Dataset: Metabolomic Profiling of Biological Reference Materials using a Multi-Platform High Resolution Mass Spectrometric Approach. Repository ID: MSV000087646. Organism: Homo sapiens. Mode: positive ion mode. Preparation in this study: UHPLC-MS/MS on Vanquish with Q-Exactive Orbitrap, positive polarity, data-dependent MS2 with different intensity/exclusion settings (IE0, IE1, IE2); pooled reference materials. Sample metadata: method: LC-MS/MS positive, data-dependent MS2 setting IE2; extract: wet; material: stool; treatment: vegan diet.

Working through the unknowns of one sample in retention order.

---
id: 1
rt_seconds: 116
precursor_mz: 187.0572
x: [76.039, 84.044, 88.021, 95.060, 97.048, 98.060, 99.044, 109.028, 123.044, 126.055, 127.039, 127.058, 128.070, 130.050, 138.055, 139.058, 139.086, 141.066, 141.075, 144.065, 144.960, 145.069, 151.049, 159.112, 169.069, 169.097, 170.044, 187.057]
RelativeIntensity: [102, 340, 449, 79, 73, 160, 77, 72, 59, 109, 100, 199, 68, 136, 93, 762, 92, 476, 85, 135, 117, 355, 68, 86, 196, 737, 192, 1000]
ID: Tentative composition C6H12NaO5+. This ion alone may not settle the call.

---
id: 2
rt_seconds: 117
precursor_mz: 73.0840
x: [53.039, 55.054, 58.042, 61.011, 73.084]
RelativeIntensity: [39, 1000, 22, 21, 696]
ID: Ion formula C4H10N+; adduct and structure open. What was isolated is the M+1 isotope of that ion. (p = 0.98)

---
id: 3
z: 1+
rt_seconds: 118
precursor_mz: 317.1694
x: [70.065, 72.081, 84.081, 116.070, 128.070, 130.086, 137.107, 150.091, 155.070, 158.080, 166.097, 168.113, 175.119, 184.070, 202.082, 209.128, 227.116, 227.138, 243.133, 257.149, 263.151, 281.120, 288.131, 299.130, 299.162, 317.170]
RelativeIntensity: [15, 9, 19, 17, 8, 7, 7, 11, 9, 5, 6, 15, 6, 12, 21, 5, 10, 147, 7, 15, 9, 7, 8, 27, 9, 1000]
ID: Neutral losses: C2H4O2 to 257.149. Fragments with one fitting formula: 168.113 C8H14N3O+, 155.070 C8H11O3+, 150.091 C9H12NO+, 128.070 C6H10NO2+, 116.070 C5H10NO2+, 84.081 C5H10N+, 72.081 C4H10N+, 70.065 C4H8N+. Tentative formulas, best first: C14H25N2O6+ (score 0.41, explains 66%).

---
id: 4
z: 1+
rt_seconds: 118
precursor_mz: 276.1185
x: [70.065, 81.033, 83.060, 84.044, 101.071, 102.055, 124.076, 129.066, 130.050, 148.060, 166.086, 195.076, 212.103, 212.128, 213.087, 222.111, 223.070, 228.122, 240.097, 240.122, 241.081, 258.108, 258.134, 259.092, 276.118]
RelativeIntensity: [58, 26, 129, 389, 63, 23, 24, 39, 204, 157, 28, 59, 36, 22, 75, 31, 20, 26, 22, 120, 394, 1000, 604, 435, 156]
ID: [M+H]+ of C10H17N3O6; a weak lead is Gln-Glu, NC(=O)CCC(N)C(=O)NC(CCC(=O)O)C(=O)O or something close to it. Class: Carboxylic acids and derivatives. (p = 0.52).
Fragment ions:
70.065: C4H8N+
83.060: C4H7N2+
84.044: C4H6NO+
101.071: C4H9N2O+
130.050: C5H8NO3+
148.060: C5H10NO4+
195.076: C9H11N2O3+ (loss of CH7NO3)
213.087: C9H13N2O4+ (loss of CH5NO2)
241.081: C10H13N2O5+ (loss of H2O + NH3)
258.108: C10H16N3O5+ (loss of H2O)
259.092: C10H15N2O6+ (loss of NH3)
276.118: precursor
Candidates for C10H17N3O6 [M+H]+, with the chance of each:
Gln-Glu, NC(=O)CCC(N)C(=O)NC(CCC(=O)O)C(=O)O 52%
other 48%

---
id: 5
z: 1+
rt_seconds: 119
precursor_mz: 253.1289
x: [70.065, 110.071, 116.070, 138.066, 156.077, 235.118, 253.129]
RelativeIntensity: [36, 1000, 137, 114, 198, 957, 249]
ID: [M+H]+ of C11H16N4O3; a weak lead is Histidylproline, NC(Cc1c[nH]cn1)C(=O)N1CCCC1C(=O)O or something close to it. Class: Carboxylic acids and derivatives. (p = 0.54).
Fragment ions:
110.071: C5H8N3+
116.070: C5H10NO2+
138.066: C6H8N3O+
156.077: C6H10N3O2+ (loss of C5H7NO)
235.118: C11H15N4O2+ (loss of H2O)
253.129: precursor
Candidates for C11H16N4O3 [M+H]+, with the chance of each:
Histidylproline, NC(Cc1c[nH]cn1)C(=O)N1CCCC1C(=O)O 54%
Pro-His, O=C(O)C(Cc1cnc[nH]1)NC(=O)C1CCCN1 3%
other 43%

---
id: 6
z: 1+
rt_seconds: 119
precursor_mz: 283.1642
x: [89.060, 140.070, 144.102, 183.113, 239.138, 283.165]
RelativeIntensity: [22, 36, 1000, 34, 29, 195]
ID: Fragments with one fitting formula: 144.102 C7H14NO2+. Tentative formulas, best first: C14H23N2O4+ (score 0.84, explains 94%). If right, neutral C14H22N2O4, [M+H]+.

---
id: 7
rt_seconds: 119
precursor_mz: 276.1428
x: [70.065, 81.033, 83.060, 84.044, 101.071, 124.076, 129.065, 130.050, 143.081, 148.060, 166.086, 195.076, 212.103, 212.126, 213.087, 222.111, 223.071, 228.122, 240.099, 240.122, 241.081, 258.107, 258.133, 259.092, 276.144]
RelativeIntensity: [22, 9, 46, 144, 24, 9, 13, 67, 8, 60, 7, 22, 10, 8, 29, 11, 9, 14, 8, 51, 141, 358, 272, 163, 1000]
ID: Tentative composition C12H22NO6+. A better scan would help confirm this.

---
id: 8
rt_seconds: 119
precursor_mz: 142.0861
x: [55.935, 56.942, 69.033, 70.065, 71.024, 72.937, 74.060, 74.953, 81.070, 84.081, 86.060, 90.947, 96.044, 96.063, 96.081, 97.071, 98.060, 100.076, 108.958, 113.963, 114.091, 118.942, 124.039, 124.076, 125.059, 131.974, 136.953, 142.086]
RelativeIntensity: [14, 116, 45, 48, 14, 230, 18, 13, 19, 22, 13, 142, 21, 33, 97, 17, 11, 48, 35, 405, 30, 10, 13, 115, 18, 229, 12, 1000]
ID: Tentative composition C7H12NO2+.

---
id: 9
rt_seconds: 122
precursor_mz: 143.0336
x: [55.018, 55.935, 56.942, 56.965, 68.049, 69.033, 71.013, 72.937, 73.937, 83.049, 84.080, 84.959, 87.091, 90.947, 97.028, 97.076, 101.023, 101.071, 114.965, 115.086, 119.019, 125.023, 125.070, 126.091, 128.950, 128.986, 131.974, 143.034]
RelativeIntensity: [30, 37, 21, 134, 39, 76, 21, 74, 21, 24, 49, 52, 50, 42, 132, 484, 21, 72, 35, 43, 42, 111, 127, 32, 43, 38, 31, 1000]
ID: Neutral losses: H2O to 125.023, CH2O2 to 97.028, C2H2O3 to 69.033. Fragments with one fitting formula: 125.023 C6H5O3+, 97.028 C5H5O2+, 69.033 C4H5O+, 55.018 C3H3O+.

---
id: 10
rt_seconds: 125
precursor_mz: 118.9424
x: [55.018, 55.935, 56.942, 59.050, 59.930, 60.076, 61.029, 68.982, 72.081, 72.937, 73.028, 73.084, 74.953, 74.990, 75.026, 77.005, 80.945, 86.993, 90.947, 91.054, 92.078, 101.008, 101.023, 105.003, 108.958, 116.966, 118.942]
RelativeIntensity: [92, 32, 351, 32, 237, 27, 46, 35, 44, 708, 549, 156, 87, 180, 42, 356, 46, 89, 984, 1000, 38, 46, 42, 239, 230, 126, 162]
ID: Likely inorganic or metal-containing ion. (p = 0.80)

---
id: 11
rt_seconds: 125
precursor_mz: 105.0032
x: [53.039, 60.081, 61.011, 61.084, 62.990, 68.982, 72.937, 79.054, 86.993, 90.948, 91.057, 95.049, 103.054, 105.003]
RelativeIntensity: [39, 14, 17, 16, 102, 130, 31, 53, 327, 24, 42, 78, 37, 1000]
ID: Neutral losses: H2O to 86.993, 2 H2O to 68.982.

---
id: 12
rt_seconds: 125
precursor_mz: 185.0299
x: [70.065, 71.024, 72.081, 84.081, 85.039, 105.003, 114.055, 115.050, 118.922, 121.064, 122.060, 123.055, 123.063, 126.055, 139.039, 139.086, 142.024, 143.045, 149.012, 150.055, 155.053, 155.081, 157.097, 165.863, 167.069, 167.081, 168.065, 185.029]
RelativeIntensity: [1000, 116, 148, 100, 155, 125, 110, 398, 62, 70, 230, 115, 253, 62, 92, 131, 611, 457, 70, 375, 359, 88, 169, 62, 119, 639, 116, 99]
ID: Ion formula C5H5N4O4+; adduct and structure open. A better scan would help confirm this.

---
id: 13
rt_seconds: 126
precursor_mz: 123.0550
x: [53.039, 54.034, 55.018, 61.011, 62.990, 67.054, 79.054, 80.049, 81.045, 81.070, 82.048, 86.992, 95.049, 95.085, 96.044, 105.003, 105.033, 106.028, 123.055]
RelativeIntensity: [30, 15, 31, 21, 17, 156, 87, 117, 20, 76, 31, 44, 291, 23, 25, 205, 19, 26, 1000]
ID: C6H7N2O+; most likely C6H6N2O as [M+H]+. No structure assigned.

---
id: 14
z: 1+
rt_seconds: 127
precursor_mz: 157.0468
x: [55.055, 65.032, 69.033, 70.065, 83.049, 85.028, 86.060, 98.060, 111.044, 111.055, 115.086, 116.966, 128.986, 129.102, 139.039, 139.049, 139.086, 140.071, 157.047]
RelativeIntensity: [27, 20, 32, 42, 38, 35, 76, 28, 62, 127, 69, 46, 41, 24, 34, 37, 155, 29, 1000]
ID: Fragments with one fitting formula: 111.055 C5H7N2O+, 85.028 C4H5O2+, 55.055 C4H7+.

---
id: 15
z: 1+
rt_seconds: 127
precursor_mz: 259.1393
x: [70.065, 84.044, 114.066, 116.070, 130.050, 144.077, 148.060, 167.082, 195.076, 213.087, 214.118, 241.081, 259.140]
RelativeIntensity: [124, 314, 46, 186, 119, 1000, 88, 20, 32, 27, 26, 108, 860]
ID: C10H19N4O4+; most likely C10H18N4O4 as [M+H]+. No structure assigned. Class: Carboxylic acids and derivatives. (p = 0.74).
Fragment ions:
70.065: C4H8N+
84.044: C4H6NO+
114.066: C4H8N3O+
116.070: C5H10NO2+
130.050: C5H8NO3+
144.077: C5H10N3O2+
148.060: C5H10NO4+
259.140: precursor

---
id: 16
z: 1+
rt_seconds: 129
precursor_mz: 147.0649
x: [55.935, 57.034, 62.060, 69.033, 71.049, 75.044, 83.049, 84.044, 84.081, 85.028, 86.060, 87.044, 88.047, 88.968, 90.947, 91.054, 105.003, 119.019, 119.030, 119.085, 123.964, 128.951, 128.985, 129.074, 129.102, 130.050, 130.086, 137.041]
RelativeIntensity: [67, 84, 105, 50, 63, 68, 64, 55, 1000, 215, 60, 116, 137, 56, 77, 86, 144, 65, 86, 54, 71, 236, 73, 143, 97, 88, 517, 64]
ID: Neutral losses: C2H4O2 to 87.044. Fragments with one fitting formula: 87.044 C4H7O2+, 86.060 C4H8NO+, 85.028 C4H5O2+, 84.081 C5H10N+, 84.044 C4H6NO+, 83.049 C5H7O+, 75.044 C3H7O2+, 71.049 C4H7O+, 69.033 C4H5O+, 57.034 C3H5O+.

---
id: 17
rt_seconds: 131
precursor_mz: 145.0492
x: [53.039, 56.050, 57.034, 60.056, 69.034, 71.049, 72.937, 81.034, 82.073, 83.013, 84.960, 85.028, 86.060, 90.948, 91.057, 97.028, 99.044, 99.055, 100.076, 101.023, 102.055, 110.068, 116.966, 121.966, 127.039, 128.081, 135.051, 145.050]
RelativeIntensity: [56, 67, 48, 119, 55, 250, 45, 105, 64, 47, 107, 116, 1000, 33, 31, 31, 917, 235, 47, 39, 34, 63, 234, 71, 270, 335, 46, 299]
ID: Ion formula C6H9O4+; adduct and structure open.

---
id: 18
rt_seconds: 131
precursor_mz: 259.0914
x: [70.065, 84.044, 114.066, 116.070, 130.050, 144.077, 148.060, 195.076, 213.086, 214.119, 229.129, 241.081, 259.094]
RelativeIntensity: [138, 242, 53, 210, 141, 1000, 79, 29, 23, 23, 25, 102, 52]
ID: Tentative composition C10H15N2O6+. A better scan would help confirm this.

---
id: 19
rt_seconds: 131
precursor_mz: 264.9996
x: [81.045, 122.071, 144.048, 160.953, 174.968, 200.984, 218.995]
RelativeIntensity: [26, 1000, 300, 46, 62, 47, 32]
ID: Likely inorganic or metal-containing ion. A better scan would help confirm this. (p = 0.78)
